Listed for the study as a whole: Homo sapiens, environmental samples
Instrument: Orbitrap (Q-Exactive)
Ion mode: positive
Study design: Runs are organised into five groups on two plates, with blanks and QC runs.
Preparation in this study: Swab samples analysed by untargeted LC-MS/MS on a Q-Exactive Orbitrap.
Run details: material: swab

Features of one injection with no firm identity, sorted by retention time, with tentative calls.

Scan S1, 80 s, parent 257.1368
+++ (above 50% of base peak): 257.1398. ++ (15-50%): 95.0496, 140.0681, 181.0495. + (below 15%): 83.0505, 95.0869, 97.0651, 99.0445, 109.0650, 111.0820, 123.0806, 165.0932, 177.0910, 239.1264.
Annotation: Tentative composition C13H21O5+. Another ion of the same compound would help confirm this.

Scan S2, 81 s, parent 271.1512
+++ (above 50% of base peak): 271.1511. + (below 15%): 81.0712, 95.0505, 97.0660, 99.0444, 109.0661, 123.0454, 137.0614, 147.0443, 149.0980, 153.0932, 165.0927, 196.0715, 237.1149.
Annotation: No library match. No formula scored well.

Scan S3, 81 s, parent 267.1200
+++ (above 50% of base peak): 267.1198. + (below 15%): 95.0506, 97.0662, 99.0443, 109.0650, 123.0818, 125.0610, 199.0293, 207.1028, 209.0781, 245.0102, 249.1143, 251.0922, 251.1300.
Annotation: Tentative composition C12H20NaO5+. A better scan would help confirm this.
